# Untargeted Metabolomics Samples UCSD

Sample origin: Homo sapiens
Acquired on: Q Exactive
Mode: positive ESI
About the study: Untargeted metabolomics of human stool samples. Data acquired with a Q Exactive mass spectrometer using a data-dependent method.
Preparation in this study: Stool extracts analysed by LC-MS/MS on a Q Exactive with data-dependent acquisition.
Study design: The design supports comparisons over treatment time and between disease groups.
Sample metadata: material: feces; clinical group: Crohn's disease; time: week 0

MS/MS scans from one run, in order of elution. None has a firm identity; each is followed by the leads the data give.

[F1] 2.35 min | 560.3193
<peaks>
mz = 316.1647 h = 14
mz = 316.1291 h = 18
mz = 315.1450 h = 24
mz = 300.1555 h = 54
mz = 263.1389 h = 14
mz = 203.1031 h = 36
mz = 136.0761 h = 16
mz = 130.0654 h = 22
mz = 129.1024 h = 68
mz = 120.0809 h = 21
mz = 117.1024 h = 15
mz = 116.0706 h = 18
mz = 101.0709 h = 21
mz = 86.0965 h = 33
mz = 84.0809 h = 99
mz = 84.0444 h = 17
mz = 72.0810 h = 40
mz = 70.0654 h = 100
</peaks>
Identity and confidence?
Low-mass fragments fit 136.0761 C8H10NO+, 130.0654 C9H8N+, 129.1024 C6H13N2O+, 120.0809 C8H10N+, 117.1024 C5H13N2O+, 116.0706 C5H10NO2+, 101.0709 C4H9N2O+, 86.0965 C5H12N+, 84.0809 C5H10N+, 84.0444 C4H6NO+, 72.0810 C4H10N+, 70.0654 C4H8N+. Formula: undetermined. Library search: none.

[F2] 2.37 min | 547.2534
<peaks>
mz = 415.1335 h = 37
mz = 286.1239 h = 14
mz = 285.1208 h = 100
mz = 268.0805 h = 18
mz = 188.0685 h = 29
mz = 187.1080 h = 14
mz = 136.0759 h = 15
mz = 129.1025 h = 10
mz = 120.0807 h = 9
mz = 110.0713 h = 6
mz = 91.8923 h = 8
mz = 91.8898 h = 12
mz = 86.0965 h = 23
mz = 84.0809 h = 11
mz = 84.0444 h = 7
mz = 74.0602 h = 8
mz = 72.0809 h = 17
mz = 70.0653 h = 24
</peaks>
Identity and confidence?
Low-mass fragments fit 136.0759 C8H10NO+, 129.1025 C6H13N2O+, 120.0807 C8H10N+, 110.0713 C5H8N3+, 86.0965 C5H12N+, 84.0809 C5H10N+, 84.0444 C4H6NO+, 74.0602 C3H8NO+, 72.0809 C4H10N+, 70.0653 C4H8N+. Formula: undetermined. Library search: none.

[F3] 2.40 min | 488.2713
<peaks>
mz = 245.1133 h = 10 assignment = C10H17N2O5+
mz = 243.1337 h = 31 assignment = C11H19N2O4+
mz = 228.1340 h = 20 assignment = C10H18N3O3+
mz = 211.1079 h = 11 assignment = C10H15N2O3+
mz = 197.1287 h = 11 assignment = C10H17N2O2+
mz = 187.1080 h = 9 assignment = C8H15N2O3+
mz = 183.1129 h = 12 assignment = C9H15N2O2+
mz = 159.1127 h = 52 assignment = C7H15N2O2+
mz = 156.0766 h = 13 assignment = C6H10N3O2+
mz = 136.0760 h = 11 assignment = C8H10NO+
mz = 132.1020 h = 12 assignment = C6H14NO2+
mz = 129.1022 h = 18 assignment = C6H13N2O+
mz = 118.0863 h = 24 assignment = C5H12NO2+
mz = 110.0713 h = 21 assignment = C5H8N3+
mz = 102.0549 h = 16 assignment = C4H8NO2+
mz = 86.0964 h = 100 assignment = C5H12N+
mz = 72.0810 h = 69 assignment = C4H10N+
mz = 70.0654 h = 48 assignment = C4H8N+
</peaks>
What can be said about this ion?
Likely formula C21H37N5O8 ([M+H]+, ion C21H38N5O8+). This scan alone may not settle the call.

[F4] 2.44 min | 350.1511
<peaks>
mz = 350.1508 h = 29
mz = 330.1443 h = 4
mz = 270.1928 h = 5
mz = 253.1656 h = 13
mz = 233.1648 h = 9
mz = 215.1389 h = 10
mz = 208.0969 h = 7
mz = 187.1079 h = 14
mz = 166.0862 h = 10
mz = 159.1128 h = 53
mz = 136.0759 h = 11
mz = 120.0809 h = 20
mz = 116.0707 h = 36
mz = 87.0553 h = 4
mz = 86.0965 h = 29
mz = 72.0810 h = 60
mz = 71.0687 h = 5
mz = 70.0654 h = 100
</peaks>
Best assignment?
Low-mass fragments fit 159.1128 C7H15N2O2+, 136.0759 C8H10NO+, 120.0809 C8H10N+, 116.0707 C5H10NO2+, 86.0965 C5H12N+, 72.0810 C4H10N+, 70.0654 C4H8N+. Formula: undetermined. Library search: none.

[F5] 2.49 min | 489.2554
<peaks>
mz = 308.0937 h = 19
mz = 244.1081 h = 16 assignment = C13H14N3O2+
mz = 243.1338 h = 34 assignment = C11H19N2O4+
mz = 231.0979 h = 16 assignment = C9H15N2O5+
mz = 216.1131 h = 16 assignment = C12H14N3O+
mz = 215.1392 h = 28 assignment = C10H19N2O3+
mz = 201.1237 h = 18 assignment = C9H17N2O3+
mz = 197.1288 h = 17 assignment = C10H17N2O2+
mz = 183.1129 h = 20 assignment = C9H15N2O2+
mz = 159.0915 h = 69 assignment = C10H11N2+
mz = 132.1021 h = 19 assignment = C6H14NO2+
mz = 127.0741 h = 49
mz = 120.0809 h = 39 assignment = C8H10N+
mz = 86.0965 h = 100 assignment = C5H12N+
mz = 84.0808 h = 19 assignment = C5H10N+
mz = 84.0444 h = 19 assignment = C4H6NO+
mz = 72.0810 h = 47 assignment = C4H10N+
mz = 70.0654 h = 45 assignment = C4H8N+
</peaks>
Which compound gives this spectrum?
Likely formula C21H36N4O9 ([M+H]+, ion C21H37N4O9+). This scan alone may not settle the call.

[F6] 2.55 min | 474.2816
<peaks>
mz = 474.2820 h = 87 assignment = precursor
mz = 457.2567 h = 9 assignment = C23H33N6O4+ loss of NH3
mz = 361.1980 h = 38 assignment = C17H25N6O3+ loss of C6H11NO
mz = 344.1713 h = 17 assignment = C17H22N5O3+ loss of C6H14N2O
mz = 343.1869 h = 9 assignment = C17H23N6O2+ loss of C6H13NO2
mz = 301.1541 h = 14 assignment = C17H21N2O3+ loss of C6H15N5O
mz = 298.1664 h = 37 assignment = C16H20N5O+ loss of C7H16N2O3
mz = 175.1187 h = 12 assignment = C6H15N4O2+
mz = 159.0917 h = 29 assignment = C10H11N2+
mz = 157.1085 h = 42 assignment = C6H13N4O+
mz = 140.0821 h = 25 assignment = C6H10N3O+
mz = 130.0655 h = 12 assignment = C9H8N+
mz = 129.1022 h = 9 assignment = C6H13N2O+
mz = 125.0711 h = 18 assignment = C6H9N2O+
mz = 112.0870 h = 51 assignment = C5H10N3+
mz = 86.0964 h = 25 assignment = C5H12N+
mz = 70.0654 h = 100 assignment = C4H8N+
mz = 60.0560 h = 19
</peaks>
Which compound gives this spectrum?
[M+H]+ of C23H35N7O4; a weak lead is CCC(C)C(NC(=O)C(Cc1c[nH]c2ccccc12)NC(=O)C(N)CCCN=C(N)N)C(=O)O or something close to it.

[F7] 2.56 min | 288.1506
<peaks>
mz = 288.1505 h = 100 assignment = precursor
mz = 286.1351 h = 1
mz = 269.1479 h = 1
mz = 268.1443 h = 7 assignment = C16H18N3O+ loss of HF
mz = 261.0793 h = 1
mz = 246.1121 h = 3
mz = 245.1084 h = 15 assignment = C14H14FN2O+ loss of C2H5N
mz = 231.0924 h = 2 assignment = C13H12FN2O+ loss of C3H7N
mz = 227.1054 h = 1
mz = 220.9348 h = 1
mz = 205.0768 h = 2 assignment = C11H10FN2O+ loss of C5H9N
mz = 204.0694 h = 2 assignment = C11H9FN2O+•
mz = 203.0616 h = 1 assignment = C11H8FN2O+ loss of C5H11N
mz = 120.0807 h = 1 assignment = C8H10N+ loss of C8H9FN2O
mz = 91.8906 h = 1
mz = 90.9766 h = 3
mz = 84.0808 h = 1 assignment = C5H10N+
mz = 70.0654 h = 1 assignment = C4H8N+
</peaks>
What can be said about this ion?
Likely 1-cyclopropyl-6-fluoro-7-piperazin-1-ylquinolin-4-one, O=c1ccn(C2CC2)c2cc(N3CCNCC3)c(F)cc12 (C16H18FN3O, [M+H]+). Class: Quinolines and derivatives.
Chance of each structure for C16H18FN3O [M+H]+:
- 1-cyclopropyl-6-fluoro-7-piperazin-1-ylquinolin-4-one, O=c1ccn(C2CC2)c2cc(N3CCNCC3)c(F)cc12, p=0.74
- none of these, p=0.26

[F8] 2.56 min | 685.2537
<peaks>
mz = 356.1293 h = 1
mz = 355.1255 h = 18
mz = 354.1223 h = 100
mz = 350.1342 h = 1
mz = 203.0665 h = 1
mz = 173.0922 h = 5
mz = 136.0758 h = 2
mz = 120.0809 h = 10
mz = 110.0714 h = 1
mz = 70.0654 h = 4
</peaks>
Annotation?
Low-mass fragments fit 173.0922 C7H13N2O3+, 120.0809 C8H10N+. Candidate ion formulas, none certain: C33H41N4O10S+ (score 0.11, explains 100%). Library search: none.

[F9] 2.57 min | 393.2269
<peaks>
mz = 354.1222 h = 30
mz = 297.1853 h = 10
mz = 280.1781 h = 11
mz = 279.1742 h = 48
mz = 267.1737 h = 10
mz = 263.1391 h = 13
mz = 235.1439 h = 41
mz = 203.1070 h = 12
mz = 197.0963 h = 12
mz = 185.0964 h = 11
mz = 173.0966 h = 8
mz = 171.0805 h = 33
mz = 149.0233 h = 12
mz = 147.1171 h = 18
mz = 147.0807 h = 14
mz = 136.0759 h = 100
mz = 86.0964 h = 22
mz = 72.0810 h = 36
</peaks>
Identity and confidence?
Low-mass fragments fit 147.1171 C11H15+, 136.0759 C8H10NO+, 86.0964 C5H12N+, 72.0810 C4H10N+. Formula: undetermined. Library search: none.

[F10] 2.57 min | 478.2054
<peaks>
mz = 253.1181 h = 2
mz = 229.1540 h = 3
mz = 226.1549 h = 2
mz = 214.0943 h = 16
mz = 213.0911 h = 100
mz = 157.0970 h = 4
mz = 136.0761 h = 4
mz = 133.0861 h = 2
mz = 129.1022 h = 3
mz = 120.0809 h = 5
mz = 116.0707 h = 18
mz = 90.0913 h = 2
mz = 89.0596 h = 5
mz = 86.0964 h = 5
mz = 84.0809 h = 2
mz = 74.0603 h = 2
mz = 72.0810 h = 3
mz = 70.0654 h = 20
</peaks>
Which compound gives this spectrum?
Low-mass fragments fit 120.0809 C8H10N+, 116.0707 C5H10NO2+, 70.0654 C4H8N+. Formula: undetermined. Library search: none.

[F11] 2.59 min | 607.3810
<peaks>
mz = 395.2648 h = 15 assignment = C20H35N4O4+
mz = 367.2700 h = 8
mz = 297.1999 h = 6
mz = 296.1967 h = 46 assignment = C15H26N3O3+
mz = 214.1269 h = 11
mz = 213.1235 h = 100 assignment = C10H17N2O3+
mz = 198.1319 h = 8
mz = 197.1288 h = 73 assignment = C10H17N2O2+
mz = 170.1370 h = 4
mz = 169.1335 h = 40 assignment = C9H17N2O+
mz = 129.1024 h = 4 assignment = C6H13N2O+
mz = 120.0809 h = 5 assignment = C8H10N+
mz = 116.0706 h = 15 assignment = C5H10NO2+
mz = 91.8914 h = 3
mz = 86.0966 h = 3
mz = 72.0809 h = 7 assignment = C4H10N+
mz = 71.0688 h = 3
mz = 70.0654 h = 58 assignment = C4H8N+
</peaks>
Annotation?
[M+H]+ of C30H50N6O7; a weak lead is CC(C)C(NC(=O)C1CCCN1)C(=O)NC(C(=O)NC(C(=O)N1CCCC1C(=O)N1CCCC1C(=O)O)C(C)C)C(C)C or something close to it. Class: Polypeptides.
Chance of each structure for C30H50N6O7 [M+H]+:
- CC(C)C(NC(=O)C1CCCN1)C(=O)NC(C(=O)NC(C(=O)N1CCCC1C(=O)N1CCCC1C(=O)O)C(C)C)C(C)C, p=0.62
- CC(C)C(N)C(=O)N1CCCC1C(=O)NC(C(=O)NC(C(=O)N1CCCC1C(=O)N1CCCC1C(=O)O)C(C)C)C(C)C (in silico), p=0.04
- none of these, p=0.34

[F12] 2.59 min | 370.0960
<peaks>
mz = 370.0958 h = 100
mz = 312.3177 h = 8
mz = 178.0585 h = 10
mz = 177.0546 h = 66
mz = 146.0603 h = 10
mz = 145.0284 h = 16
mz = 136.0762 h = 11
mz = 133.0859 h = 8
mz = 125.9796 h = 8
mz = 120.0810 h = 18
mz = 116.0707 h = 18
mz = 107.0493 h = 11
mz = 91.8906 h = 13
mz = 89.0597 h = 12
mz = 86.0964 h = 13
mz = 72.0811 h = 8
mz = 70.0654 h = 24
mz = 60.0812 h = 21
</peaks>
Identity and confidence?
Low-mass fragments fit 136.0762 C8H10NO+, 133.0859 C6H13O3+, 120.0810 C8H10N+, 116.0707 C5H10NO2+, 107.0493 C7H7O+, 89.0597 C4H9O2+, 86.0964 C5H12N+, 72.0811 C4H10N+, 70.0654 C4H8N+, 60.0812 C3H10N+. Candidate ion formulas, none certain: C16H20NO7S+ (score 0.22, explains 79%). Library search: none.

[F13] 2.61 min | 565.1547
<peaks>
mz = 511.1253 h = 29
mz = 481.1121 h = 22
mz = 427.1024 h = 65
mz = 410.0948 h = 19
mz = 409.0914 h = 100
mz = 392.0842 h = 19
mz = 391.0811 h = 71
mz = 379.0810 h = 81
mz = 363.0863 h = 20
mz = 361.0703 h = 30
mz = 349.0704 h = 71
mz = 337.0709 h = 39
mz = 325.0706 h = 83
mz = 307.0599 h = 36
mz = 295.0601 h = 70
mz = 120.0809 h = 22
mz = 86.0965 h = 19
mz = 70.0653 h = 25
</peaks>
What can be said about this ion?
Low-mass fragments fit 120.0809 C8H10N+, 86.0965 C5H12N+, 70.0653 C4H8N+. Formula: undetermined. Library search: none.

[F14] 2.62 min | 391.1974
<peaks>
mz = 279.1365 h = 5
mz = 274.1180 h = 11 assignment = C14H16N3O3+ loss of C5H11NO2
mz = 261.1266 h = 5
mz = 246.1236 h = 16 assignment = C13H16N3O2+ loss of C6H11NO3
mz = 215.1388 h = 8 assignment = C10H19N2O3+ loss of C9H8N2O2
mz = 187.0867 h = 12 assignment = C11H11N2O+
mz = 180.1020 h = 18 assignment = C10H14NO2+
mz = 167.0340 h = 10 assignment = C8H7O4+
mz = 150.0267 h = 8
mz = 149.0234 h = 100 assignment = C8H5O3+
mz = 132.0809 h = 11 assignment = C9H10N+
mz = 120.0810 h = 7 assignment = C8H10N+
mz = 116.0707 h = 6 assignment = C5H10NO2+
mz = 115.0502 h = 8 assignment = C4H7N2O2+
mz = 86.0964 h = 19 assignment = C5H12N+
mz = 71.0858 h = 12 assignment = C5H11+
mz = 70.0654 h = 10 assignment = C4H8N+
mz = 57.0703 h = 8 assignment = C4H9+
</peaks>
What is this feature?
Likely formula C19H26N4O5 ([M+H]+, ion C19H27N4O5+).
Chance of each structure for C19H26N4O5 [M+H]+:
- CC(C)C(NC(=O)C(Cc1c[nH]c2ccccc12)NC(=O)C(N)CO)C(=O)O, p=0.48
- none of these, p=0.52

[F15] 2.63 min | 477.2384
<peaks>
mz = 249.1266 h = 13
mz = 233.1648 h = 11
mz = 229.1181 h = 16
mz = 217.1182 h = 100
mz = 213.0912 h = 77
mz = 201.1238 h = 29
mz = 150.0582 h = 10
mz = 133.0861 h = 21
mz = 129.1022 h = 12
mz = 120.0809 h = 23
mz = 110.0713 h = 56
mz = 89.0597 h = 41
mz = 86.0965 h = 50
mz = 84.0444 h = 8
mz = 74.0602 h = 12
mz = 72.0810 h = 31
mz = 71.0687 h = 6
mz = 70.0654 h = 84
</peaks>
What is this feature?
Low-mass fragments fit 133.0861 C6H13O3+, 129.1022 C6H13N2O+, 120.0809 C8H10N+, 110.0713 C5H8N3+, 89.0597 C4H9O2+, 86.0965 C5H12N+, 84.0444 C4H6NO+, 74.0602 C3H8NO+, 72.0810 C4H10N+, 70.0654 C4H8N+. Formula: undetermined. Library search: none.

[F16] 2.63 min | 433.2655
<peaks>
mz = 299.1217 h = 19
mz = 298.1185 h = 71
mz = 288.1339 h = 35
mz = 287.1385 h = 13 assignment = C16H19N2O3+ loss of C3H18N2O4
mz = 280.1081 h = 32
mz = 271.1271 h = 13
mz = 270.1235 h = 82
mz = 187.0868 h = 47 assignment = C11H11N2O+
mz = 159.0917 h = 29 assignment = C10H11N2+
mz = 157.0608 h = 84 assignment = C6H9N2O3+
mz = 153.0660 h = 15 assignment = C7H9N2O2+
mz = 139.0505 h = 14 assignment = C6H7N2O2+
mz = 132.0810 h = 49 assignment = C9H10N+
mz = 130.0653 h = 57 assignment = C9H8N+
mz = 118.0863 h = 100 assignment = C5H12NO2+
mz = 86.0965 h = 51 assignment = C5H12N+
mz = 84.0444 h = 14 assignment = C4H6NO+
mz = 72.0810 h = 90 assignment = C4H10N+
</peaks>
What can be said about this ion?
Likely formula C19H36N4O7 ([M+H]+, ion C19H37N4O7+). This scan alone may not settle the call.

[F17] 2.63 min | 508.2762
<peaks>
mz = 508.2750 h = 67 assignment = precursor
mz = 395.1670 h = 28
mz = 324.1297 h = 37 assignment = C13H18N5O5+ loss of C11H20O2
mz = 286.1549 h = 19 assignment = C16H20N3O2+
mz = 229.1545 h = 30 assignment = C11H21N2O3+
mz = 195.0881 h = 89 assignment = C8H11N4O2+
mz = 187.1080 h = 18 assignment = C8H15N2O3+
mz = 187.0868 h = 20 assignment = C11H11N2O+
mz = 178.0611 h = 30 assignment = C8H8N3O2+
mz = 167.0927 h = 22 assignment = C7H11N4O+
mz = 136.0760 h = 39 assignment = C8H10NO+
mz = 127.0868 h = 49 assignment = C6H11N2O+
mz = 120.0810 h = 35 assignment = C8H10N+
mz = 110.0714 h = 32 assignment = C5H8N3+
mz = 91.8907 h = 21
mz = 86.0964 h = 29 assignment = C5H12N+
mz = 72.0810 h = 73 assignment = C4H10N+
mz = 70.0654 h = 100 assignment = C4H8N+
</peaks>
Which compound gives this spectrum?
Ion formula probably C24H38N5O7+. Another ion of the same compound would help confirm this.

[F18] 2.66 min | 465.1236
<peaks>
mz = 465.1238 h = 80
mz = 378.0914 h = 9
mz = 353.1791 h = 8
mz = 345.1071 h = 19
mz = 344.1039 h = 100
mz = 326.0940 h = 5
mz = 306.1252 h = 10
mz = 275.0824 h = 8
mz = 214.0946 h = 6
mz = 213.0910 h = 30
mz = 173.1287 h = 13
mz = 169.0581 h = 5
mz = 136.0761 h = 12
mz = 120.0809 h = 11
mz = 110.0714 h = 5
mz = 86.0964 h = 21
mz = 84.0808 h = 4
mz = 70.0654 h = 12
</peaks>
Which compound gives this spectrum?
Low-mass fragments fit 173.1287 C8H17N2O2+, 136.0761 C8H10NO+, 120.0809 C8H10N+, 110.0714 C5H8N3+, 86.0964 C5H12N+, 70.0654 C4H8N+. Candidate ion formulas, none certain: C18H26N4NaO5S2+ (score 0.13, explains 97%). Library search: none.

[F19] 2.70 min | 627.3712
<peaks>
mz = 426.2798 h = 17
mz = 425.2755 h = 70
mz = 329.1497 h = 17 assignment = C18H21N2O4+
mz = 300.1549 h = 24 assignment = C13H22N3O5+
mz = 249.1234 h = 19 assignment = C13H17N2O3+
mz = 231.1129 h = 21 assignment = C13H15N2O2+
mz = 197.1292 h = 22 assignment = C10H17N2O2+
mz = 182.0817 h = 40 assignment = C9H12NO3+
mz = 171.1128 h = 90 assignment = C8H15N2O2+
mz = 169.1335 h = 31 assignment = C9H17N2O+
mz = 165.0545 h = 17 assignment = C9H9O3+
mz = 143.1181 h = 61 assignment = C7H15N2O+
mz = 136.0761 h = 26 assignment = C8H10NO+
mz = 120.0809 h = 92 assignment = C8H10N+
mz = 102.0551 h = 23 assignment = C4H8NO2+
mz = 84.0444 h = 15 assignment = C4H6NO+
mz = 72.0810 h = 100 assignment = C4H10N+
mz = 70.0654 h = 86 assignment = C4H8N+
</peaks>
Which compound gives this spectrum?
Ion formula probably C29H51N6O9+.

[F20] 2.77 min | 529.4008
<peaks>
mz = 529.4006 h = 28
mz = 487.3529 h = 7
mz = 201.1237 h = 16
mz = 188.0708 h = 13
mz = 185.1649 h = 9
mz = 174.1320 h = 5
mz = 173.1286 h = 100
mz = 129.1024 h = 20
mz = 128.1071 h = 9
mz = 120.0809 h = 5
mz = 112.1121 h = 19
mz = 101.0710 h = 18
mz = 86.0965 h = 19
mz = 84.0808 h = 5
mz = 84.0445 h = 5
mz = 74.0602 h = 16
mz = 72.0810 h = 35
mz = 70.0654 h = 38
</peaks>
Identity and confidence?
Low-mass fragments fit 173.1286 C8H17N2O2+, 129.1024 C6H13N2O+, 128.1071 C7H14NO+, 120.0809 C8H10N+, 112.1121 C7H14N+, 101.0710 C4H9N2O+, 86.0965 C5H12N+, 84.0808 C5H10N+, 84.0445 C4H6NO+, 74.0602 C3H8NO+, 72.0810 C4H10N+, 70.0654 C4H8N+. Candidate ion formulas, none certain: C32H53N2O4+ (score 0.23, explains 97%). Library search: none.

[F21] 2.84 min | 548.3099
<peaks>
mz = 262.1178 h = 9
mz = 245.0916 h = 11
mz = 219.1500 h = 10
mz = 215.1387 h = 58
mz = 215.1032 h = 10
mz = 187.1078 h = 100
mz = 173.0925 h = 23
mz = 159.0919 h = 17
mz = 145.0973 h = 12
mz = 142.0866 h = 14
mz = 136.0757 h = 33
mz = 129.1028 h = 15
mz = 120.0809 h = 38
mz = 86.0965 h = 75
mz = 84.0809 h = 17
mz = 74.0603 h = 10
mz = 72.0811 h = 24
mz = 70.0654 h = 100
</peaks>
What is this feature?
Low-mass fragments fit 173.0925 C7H13N2O3+, 159.0919 C10H11N2+, 145.0973 C6H13N2O2+, 142.0866 C7H12NO2+, 136.0757 C8H10NO+, 120.0809 C8H10N+, 86.0965 C5H12N+, 84.0809 C5H10N+, 74.0603 C3H8NO+, 72.0811 C4H10N+, 70.0654 C4H8N+. Formula: undetermined. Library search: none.

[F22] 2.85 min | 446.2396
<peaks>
mz = 428.2285 h = 4 assignment = C22H30N5O4+ loss of H2O
mz = 298.1190 h = 4 assignment = C16H16N3O3+ loss of C6H16N2O2
mz = 270.1233 h = 9 assignment = C15H16N3O2+ loss of C7H16N2O3
mz = 269.1391 h = 9
mz = 231.1701 h = 6 assignment = C11H23N2O3+
mz = 215.1389 h = 7 assignment = C10H19N2O3+
mz = 197.0810 h = 6 assignment = C10H13O4+
mz = 187.1446 h = 7 assignment = C9H19N2O2+
mz = 183.0806 h = 62 assignment = C13H11O+
mz = 159.0917 h = 9 assignment = C10H11N2+
mz = 132.1021 h = 14 assignment = C6H14NO2+
mz = 132.0809 h = 6 assignment = C9H10N+
mz = 130.0653 h = 4 assignment = C9H8N+
mz = 90.0913 h = 100 assignment = C4H12NO+
mz = 86.0964 h = 30 assignment = C5H12N+
mz = 85.0285 h = 5 assignment = C4H5O2+
mz = 83.0604 h = 4 assignment = C4H7N2+
mz = 72.0810 h = 10 assignment = C4H10N+
</peaks>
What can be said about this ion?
Ion formula probably C22H32N5O5+.

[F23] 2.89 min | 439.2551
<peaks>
mz = 324.1923 h = 2
mz = 296.1973 h = 4
mz = 229.1548 h = 3
mz = 215.1389 h = 4
mz = 204.1018 h = 2
mz = 197.1289 h = 5 assignment = C10H17N2O2+
mz = 147.0444 h = 2
mz = 136.0760 h = 3
mz = 130.0652 h = 2
mz = 120.0808 h = 2
mz = 117.0739 h = 6
mz = 116.0707 h = 100 assignment = C5H10NO2+
mz = 86.0964 h = 13 assignment = C5H12N+
mz = 84.0444 h = 2
mz = 73.0843 h = 2
mz = 72.0810 h = 58 assignment = C4H10N+
mz = 70.0654 h = 25 assignment = C4H8N+
mz = 55.0547 h = 2
</peaks>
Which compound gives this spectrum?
Likely formula C21H34N4O6 ([M+H]+, ion C21H35N4O6+).

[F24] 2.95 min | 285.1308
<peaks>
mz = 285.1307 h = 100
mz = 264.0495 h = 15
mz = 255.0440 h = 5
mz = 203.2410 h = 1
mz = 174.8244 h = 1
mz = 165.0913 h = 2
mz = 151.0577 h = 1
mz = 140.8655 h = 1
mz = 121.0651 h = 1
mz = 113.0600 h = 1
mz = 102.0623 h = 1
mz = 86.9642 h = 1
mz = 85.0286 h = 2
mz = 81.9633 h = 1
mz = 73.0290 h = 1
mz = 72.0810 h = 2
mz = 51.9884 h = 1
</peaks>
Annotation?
Low-mass fragments fit 121.0651 C8H9O+, 113.0600 C6H9O2+, 85.0286 C4H5O2+, 72.0810 C4H10N+. Formula: undetermined. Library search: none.

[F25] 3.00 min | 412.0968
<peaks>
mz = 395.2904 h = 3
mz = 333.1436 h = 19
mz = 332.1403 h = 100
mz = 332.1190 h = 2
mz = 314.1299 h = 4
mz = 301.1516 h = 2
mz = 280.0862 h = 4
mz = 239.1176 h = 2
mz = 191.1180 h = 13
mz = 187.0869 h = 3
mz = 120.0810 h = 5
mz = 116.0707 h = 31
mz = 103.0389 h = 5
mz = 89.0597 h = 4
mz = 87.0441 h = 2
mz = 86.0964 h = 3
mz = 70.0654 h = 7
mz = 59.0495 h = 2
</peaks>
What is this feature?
Precursor loses SO3 to 332.1403. Low-mass fragments fit 120.0810 C8H10N+, 116.0707 C5H10NO2+, 103.0389 C4H7O3+, 70.0654 C4H8N+. Formula: undetermined. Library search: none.
